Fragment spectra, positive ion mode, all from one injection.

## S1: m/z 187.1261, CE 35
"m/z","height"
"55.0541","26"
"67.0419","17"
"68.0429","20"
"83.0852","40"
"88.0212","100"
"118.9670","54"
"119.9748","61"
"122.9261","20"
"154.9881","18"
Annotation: Tentatively 3-cyclohexyl-1,1-dimethylthiourea, CN(C)C(=S)NC1CCCCC1 or a related isomer (C9H18N2S, [M+H]+). Estimated probability 0.52. Eluted at 5.3 min.
Chance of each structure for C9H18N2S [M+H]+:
  3-cyclohexyl-1,1-dimethylthiourea, CN(C)C(=S)NC1CCCCC1: 41%
  other: 59%
Peaks:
  55.0541 = C4H7+
  83.0852 = C6H11+
  88.0212 = C3H6NS+

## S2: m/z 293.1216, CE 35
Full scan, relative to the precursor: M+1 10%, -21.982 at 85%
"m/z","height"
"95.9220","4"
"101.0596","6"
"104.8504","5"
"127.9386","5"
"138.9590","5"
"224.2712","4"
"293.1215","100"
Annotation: Best ion formula, uncertain: C11H18N4NaO4+. A better scan would help confirm this. Eluted at 5.3 min.

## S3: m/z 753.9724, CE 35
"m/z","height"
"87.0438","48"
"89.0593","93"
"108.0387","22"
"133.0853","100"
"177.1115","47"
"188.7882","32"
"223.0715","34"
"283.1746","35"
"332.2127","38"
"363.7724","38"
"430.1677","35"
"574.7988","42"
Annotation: No formula scored well. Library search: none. The spectrum may be mixed. Eluted at 5.3 min.

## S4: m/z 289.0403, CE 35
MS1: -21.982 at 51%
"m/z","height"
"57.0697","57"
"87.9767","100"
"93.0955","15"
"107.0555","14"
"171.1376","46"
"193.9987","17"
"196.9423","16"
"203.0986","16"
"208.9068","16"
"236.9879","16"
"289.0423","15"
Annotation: No formula scored well. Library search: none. Eluted at 5.3 min.

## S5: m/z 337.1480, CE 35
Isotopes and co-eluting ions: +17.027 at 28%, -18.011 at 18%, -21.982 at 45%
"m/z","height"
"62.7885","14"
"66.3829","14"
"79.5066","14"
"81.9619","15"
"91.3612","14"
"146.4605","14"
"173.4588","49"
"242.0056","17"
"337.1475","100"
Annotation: Composition C13H22N4NaO5+; not identified further. This ion alone may not settle the call. Some main peaks are unassigned, so the spectrum may be mixed. Eluted at 5.3 min.

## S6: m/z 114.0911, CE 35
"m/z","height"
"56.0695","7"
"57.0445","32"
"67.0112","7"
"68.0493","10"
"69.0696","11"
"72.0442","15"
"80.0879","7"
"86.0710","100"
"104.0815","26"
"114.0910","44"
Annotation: Composition C6H12NO+; not identified further. A better scan would help confirm this. The spectrum may be mixed. Eluted at 5.3 min.

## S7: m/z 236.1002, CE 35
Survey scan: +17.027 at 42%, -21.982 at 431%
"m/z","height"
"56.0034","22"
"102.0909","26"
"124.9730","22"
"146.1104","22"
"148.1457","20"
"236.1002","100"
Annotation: Composition C9H15N3NaO3+; not identified further. This ion alone may not settle the call. Eluted at 5.3 min.

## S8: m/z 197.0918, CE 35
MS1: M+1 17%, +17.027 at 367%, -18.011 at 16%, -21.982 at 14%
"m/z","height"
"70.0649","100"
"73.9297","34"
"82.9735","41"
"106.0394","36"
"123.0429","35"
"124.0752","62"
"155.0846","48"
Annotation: Best ion formula, uncertain: C9H13N2O3+. Estimated probability 0.82. Eluted at 5.3 min.
Peaks:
  70.0649 = C4H8N+
  123.0429 = C7H7O2+
  124.0752 = C7H10NO+

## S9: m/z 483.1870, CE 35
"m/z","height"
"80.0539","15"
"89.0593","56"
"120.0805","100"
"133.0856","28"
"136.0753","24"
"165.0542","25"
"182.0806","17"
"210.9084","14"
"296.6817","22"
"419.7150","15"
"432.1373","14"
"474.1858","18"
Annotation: Tentative formulas, best first: C24H27N4O7+ (score 0.11, explains 61%). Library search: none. The spectrum may be mixed. Eluted at 5.4 min.

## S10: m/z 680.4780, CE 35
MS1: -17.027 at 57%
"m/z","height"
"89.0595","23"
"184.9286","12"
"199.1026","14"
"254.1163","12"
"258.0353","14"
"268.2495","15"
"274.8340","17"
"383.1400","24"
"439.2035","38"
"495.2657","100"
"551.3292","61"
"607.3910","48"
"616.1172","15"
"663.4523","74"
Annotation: [M+NH4]+ of C42H63O4P; best candidate, uncertain: Tris(2,4-di-tert-butylphenyl)phosphate, CC(C)(C)c1ccc(OP(=O)(Oc2ccc(C(C)(C)C)cc2C(C)(C)C)Oc2ccc(C(C)(C)C)cc2C(C)(C)C)c(C(C)(C)C)c1. Eluted at 5.4 min.

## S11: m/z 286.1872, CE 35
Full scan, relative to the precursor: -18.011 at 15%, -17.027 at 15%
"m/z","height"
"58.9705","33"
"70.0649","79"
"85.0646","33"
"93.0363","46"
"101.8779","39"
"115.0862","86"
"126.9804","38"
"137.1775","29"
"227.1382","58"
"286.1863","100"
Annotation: Best ion formula, uncertain: C12H24N5O3+. A better scan would help confirm this. Estimated probability 0.79. Eluted at 5.4 min.
Peaks:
  70.0649 = C4H8N+
  85.0646 = C5H9O+
  115.0862 = C5H11N2O+
  227.1382 = C11H19N2O3+
  286.1863 = precursor

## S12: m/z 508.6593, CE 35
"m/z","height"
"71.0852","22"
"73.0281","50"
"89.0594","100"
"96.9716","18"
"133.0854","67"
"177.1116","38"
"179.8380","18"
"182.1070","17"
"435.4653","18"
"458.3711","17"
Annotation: No formula scored well. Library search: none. The spectrum may be mixed. Eluted at 5.4 min.

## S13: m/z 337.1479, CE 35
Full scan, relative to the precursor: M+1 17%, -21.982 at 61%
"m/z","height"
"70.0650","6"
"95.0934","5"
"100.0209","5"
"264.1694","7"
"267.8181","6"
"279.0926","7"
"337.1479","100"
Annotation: Composition C13H22N4NaO5+; not identified further. This ion alone may not settle the call. Eluted at 5.4 min.

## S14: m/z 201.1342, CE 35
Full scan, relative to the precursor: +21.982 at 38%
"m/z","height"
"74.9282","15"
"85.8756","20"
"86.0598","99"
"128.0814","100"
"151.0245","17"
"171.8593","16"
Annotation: Best ion formula, uncertain: C8H17N4O2+. Estimated probability 0.51. Eluted at 5.4 min.
Peaks:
  86.0598 = C4H8NO+
  128.0814 = C5H10N3O+

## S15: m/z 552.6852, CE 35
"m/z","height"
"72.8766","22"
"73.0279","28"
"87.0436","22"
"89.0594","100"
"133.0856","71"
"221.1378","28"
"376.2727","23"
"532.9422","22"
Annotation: No formula scored well. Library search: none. The spectrum may be mixed. Eluted at 5.4 min.

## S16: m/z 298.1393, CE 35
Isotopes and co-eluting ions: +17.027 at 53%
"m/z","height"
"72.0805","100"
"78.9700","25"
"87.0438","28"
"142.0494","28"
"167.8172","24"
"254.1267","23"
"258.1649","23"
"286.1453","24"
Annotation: Best ion formula, uncertain: C13H20N3O5+. Estimated probability 0.51. Eluted at 5.4 min.
Peaks:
  72.0805 = C4H10N+
  87.0438 = C4H7O2+
  142.0494 = C6H8NO3+

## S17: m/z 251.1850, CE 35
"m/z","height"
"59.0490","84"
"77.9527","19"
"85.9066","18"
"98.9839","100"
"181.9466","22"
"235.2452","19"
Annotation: Best ion formula, uncertain: C12H27O5+. A better scan would help confirm this. Some main peaks are unassigned, so the spectrum may be mixed. The spectrum may be mixed. Eluted at 5.5 min.

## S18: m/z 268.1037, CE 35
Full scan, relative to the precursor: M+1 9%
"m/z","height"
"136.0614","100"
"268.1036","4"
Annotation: Tentatively Adenosine, Nc1ncnc2c1ncn2C1OC(CO)C(O)C1O or a related isomer (C10H13N5O4, [M+H]+). A better scan would help confirm this. Estimated probability 0.52. Eluted at 5.5 min.
Chance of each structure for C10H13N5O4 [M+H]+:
  2-(hydroxymethyl)-5-(2-imino-1H-purin-9-yl)oxolane-3,4-diol, N=c1nc2c(c[nH]1)ncn2C1OC(CO)C(O)C1O: 14%
  Adenosine, Nc1ncnc2c1ncn2C1OC(CO)C(O)C1O: 7%
  Nc1nncc2c1ncn2C1OC(CO)C(O)C1O: 4%
  2-(6-aminopurin-9-yl)-5-methoxyoxolane-3,4-diol, COC1OC(n2cnc3c(N)ncnc32)C(O)C1O: 3%
  other: 72%
Peaks:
  136.0614 = C5H6N5+
  268.1036 = precursor

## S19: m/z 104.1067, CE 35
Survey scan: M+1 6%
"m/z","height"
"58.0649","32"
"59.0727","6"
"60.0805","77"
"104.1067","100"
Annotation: Tentatively Choline, C[N+](C)(C)CCO or a related isomer (C5H14NO, [M]+). Estimated probability 0.62. Eluted at 5.5 min.
Chance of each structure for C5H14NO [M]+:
  Choline, C[N+](C)(C)CCO: 47%
  other: 53%
Peaks:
  58.0649 = C3H8N+
  60.0805 = C3H10N+
  104.1067 = precursor

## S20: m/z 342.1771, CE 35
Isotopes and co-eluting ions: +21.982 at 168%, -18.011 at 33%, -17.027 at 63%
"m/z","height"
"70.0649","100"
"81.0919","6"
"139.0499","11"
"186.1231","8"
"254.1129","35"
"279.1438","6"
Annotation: No formula scored well. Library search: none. Eluted at 5.5 min.

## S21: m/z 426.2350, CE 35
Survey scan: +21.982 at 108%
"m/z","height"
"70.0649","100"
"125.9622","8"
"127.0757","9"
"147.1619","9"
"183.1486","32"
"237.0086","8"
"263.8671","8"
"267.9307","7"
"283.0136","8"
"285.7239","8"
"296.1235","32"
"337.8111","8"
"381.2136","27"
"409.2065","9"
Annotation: Mass differences fit CH3NO to 381.2136. No formula scored well. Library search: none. Eluted at 5.5 min.

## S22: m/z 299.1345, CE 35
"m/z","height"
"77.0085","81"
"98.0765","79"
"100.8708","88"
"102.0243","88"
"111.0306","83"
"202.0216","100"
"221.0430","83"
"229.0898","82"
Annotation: Best ion formula, uncertain: C12H19N4O5+. A better scan would help confirm this. Some main peaks are unassigned, so the spectrum may be mixed. Eluted at 5.5 min.

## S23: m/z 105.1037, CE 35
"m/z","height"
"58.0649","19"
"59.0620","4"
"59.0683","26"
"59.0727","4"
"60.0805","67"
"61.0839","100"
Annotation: No formula scored well. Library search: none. The spectrum may be mixed. Eluted at 5.5 min.

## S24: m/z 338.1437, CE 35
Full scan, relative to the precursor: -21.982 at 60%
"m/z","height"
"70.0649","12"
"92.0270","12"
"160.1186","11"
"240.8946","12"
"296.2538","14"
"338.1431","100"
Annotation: Best ion formula, uncertain: C12H21N5NaO5+. This ion alone may not settle the call. Eluted at 5.5 min.

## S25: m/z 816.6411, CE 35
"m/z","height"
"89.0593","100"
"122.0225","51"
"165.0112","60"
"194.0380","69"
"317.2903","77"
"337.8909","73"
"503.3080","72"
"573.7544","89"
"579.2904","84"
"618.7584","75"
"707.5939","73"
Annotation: Best ion formula, uncertain: C42H90NO13+. A better scan would help confirm this. Eluted at 5.5 min.

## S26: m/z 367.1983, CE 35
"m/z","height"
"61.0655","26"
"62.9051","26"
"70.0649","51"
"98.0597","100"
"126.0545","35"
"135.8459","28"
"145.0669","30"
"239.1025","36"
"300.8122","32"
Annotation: Best ion formula, uncertain: C17H27N4O5+. A better scan would help confirm this. Estimated probability 0.64. Eluted at 5.5 min.
Chance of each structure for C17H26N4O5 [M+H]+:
  O=CN1CCCC1C(=O)N1CC(O)CC1C(=O)NCC(=O)N1CCCC1 (in silico): 10%
  other: 90%
Peaks:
  61.0655 = C3H9O+
  70.0649 = C4H8N+
  98.0597 = C5H8NO+
  126.0545 = C6H8NO2+
  239.1025 = C11H15N2O4+

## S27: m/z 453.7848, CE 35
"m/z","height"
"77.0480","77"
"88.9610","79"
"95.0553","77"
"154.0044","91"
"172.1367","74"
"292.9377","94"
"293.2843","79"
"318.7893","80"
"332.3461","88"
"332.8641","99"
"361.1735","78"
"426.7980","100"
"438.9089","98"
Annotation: Likely inorganic or metal-containing ion. A better scan would help confirm this. Estimated probability 0.78. The spectrum may be mixed. Eluted at 5.5 min.

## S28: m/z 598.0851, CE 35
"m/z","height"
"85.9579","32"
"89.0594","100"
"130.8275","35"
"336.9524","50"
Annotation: Likely inorganic or metal-containing ion. Estimated probability 0.65. The spectrum may be mixed. Eluted at 5.5 min.

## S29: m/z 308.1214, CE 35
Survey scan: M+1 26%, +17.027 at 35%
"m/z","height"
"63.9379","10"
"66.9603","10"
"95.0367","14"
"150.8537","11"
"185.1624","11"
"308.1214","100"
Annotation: Best ion formula, uncertain: C12H19N3NaO5+. This ion alone may not settle the call. Eluted at 5.6 min.

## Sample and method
Instrument: Obitrap ID-X Tribrid
Method: HILIC, positive ESI, metabolomics
Run type: pooled QC
This injection: material: Bone
Study: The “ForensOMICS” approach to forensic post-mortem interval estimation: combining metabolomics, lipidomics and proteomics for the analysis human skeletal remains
